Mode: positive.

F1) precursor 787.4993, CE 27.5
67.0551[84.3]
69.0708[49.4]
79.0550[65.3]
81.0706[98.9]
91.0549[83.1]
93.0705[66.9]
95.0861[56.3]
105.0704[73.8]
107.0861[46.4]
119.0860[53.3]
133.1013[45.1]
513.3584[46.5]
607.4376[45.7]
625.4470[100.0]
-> Mass differences fit C6H10O5 to 625.4470, C6H12O6 to 607.4376. Fragments with one fitting formula: 105.0704 C8H9+, 93.0705 C7H9+, 91.0549 C7H7+.

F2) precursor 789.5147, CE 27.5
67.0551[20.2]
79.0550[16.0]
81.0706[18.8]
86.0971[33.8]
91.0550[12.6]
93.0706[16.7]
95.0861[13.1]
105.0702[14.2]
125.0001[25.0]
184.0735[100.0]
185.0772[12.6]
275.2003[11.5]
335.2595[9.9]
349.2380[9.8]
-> Fragments with one fitting formula: 105.0702 C8H9+, 95.0861 C7H11+.

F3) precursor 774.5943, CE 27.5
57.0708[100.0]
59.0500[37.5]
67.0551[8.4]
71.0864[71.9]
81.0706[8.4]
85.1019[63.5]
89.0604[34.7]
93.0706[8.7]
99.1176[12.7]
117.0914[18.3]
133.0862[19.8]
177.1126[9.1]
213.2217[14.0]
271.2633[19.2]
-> Fragment formulas: 71.0864 C5H11+, 57.0708 C4H9+. Likely formula C39H80O13 ([M+NH4]+, ion C39H84NO13+). Estimated probability 0.76.
Chance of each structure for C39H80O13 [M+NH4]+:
  CCCCCCCCCCCCCCCOCCOCCOCCOCCOCCOCCOCCOCCOCCOCCOCCOCCO (0.08)
  CCCCCCCCCCCCCOCC(C)OCC(C)OCCOCCOCCOCCOCCOCCOCCOCCOCCOCCO (in silico) (0.03)
  CCCCCCCCCCCCOCC(C)OCC(C)OCC(C)OCCOCCOCCOCCOCCOCCOCCOCCOCCO (in silico) (0.03)
  not listed (0.86)

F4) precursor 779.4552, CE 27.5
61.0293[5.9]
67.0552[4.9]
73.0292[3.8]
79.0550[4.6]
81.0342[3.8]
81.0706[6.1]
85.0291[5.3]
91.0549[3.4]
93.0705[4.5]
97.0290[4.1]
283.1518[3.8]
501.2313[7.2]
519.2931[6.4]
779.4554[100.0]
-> Fragments with one fitting formula: 97.0290 C5H5O2+, 93.0705 C7H9+, 91.0549 C7H7+.

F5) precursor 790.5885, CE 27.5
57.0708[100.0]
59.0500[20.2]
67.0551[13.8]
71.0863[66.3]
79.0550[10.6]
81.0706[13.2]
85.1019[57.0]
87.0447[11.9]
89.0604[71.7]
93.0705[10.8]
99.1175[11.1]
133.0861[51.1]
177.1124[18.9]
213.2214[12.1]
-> Assigned ions: 89.0604 C4H9O2+, 71.0863 C5H11+, 57.0708 C4H9+. Likely formula C39H80O14 ([M+NH4]+, ion C39H84NO14+). Likely class: Organooxygen compounds. Estimated probability 0.84.
Chance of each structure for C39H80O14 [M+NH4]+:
  CCCCCCCCCCCCCOCCOCCOCCOCCOCCOCCOCCOCCOCCOCCOCCOCCOCCO (0.26)
  CC(C)CCCCCCCCCCOCCOCCOCCOCCOCCOCCOCCOCCOCCOCCOCCOCCOCCO (0.05)
  not listed (0.69)

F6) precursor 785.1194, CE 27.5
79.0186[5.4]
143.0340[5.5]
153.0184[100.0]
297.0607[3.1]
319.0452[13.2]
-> Peaks explained: 319.0452 C15H11O8+, 153.0184 C7H5O4+, 143.0340 C6H7O4+, 79.0186 C5H3O+. Tentative composition C35H29O21+. Estimated probability 0.70.

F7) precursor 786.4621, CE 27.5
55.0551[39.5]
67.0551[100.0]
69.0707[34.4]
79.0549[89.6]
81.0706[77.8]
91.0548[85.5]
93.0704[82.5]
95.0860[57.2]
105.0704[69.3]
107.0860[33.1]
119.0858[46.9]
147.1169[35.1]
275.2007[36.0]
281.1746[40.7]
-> Fragments with one fitting formula: 105.0704 C8H9+, 93.0704 C7H9+, 91.0548 C7H7+.

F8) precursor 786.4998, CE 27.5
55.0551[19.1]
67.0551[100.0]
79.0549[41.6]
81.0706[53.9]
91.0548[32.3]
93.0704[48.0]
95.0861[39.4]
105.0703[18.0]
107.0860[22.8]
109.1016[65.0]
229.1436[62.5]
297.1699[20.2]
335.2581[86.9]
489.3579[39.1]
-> Fragments: 335.2581 C21H35O3+, 229.1436 C12H21O4+, 109.1016 C8H13+, 93.0704 C7H9+, 81.0706 C6H9+, 67.0551 C5H7+. Tentative composition C41H72NO13+. Estimated probability 0.56.

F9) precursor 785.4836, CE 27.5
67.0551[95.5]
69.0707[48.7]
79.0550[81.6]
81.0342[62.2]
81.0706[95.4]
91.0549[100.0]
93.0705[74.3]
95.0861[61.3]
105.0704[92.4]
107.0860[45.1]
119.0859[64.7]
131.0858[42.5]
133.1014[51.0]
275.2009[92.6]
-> Fragments with one fitting formula: 119.0859 C9H11+, 105.0704 C8H9+, 91.0549 C7H7+.

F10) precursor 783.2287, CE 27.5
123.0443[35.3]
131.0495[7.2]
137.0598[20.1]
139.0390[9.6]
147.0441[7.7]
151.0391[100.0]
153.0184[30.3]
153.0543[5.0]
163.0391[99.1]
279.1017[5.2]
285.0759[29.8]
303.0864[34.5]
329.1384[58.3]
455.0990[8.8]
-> Fragments with one fitting formula: 139.0390 C7H7O3+, 123.0443 C7H7O2+.

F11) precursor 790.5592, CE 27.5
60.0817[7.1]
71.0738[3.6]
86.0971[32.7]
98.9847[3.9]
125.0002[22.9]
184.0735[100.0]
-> Main product ions: 184.0735 C5H15NO4P+, 86.0971 C5H12N+. Tentatively the lipid PC 34:2;O2 (C42H80NO10P, [M+H]+). Estimated probability 0.64.

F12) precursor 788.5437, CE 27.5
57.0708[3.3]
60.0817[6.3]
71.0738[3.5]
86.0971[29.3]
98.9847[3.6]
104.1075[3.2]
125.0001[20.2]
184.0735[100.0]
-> Peaks explained: 184.0735 C5H15NO4P+, 125.0001 C2H6O4P+, 86.0971 C5H12N+, 60.0817 C3H10N+. Likely the lipid PS 36:2 (C42H78NO10P, [M+H]+). Estimated probability 0.84.

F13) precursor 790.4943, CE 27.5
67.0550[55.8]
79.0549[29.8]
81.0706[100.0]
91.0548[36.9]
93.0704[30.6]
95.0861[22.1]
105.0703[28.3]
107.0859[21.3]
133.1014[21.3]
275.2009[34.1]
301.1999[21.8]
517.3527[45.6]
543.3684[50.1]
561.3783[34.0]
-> Fragments with one fitting formula: 105.0703 C8H9+, 93.0704 C7H9+, 91.0548 C7H7+.

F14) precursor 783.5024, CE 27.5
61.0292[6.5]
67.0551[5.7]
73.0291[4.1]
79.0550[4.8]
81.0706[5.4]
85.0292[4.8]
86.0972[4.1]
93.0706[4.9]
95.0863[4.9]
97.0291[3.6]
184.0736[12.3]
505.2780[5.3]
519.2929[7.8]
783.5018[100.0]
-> Unknown.

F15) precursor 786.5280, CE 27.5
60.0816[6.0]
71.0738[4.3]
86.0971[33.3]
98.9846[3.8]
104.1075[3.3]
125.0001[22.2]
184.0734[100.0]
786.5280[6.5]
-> Fragments: 184.0734 C5H15NO4P+, 125.0001 C2H6O4P+, 86.0971 C5H12N+. Likely the lipid PC 34:4;O2 (C42H76NO10P, [M+H]+). Estimated probability 0.80.

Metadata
Organism listed for the study: Calliandra haematocephala
MS platform: Q Exactive
Dataset: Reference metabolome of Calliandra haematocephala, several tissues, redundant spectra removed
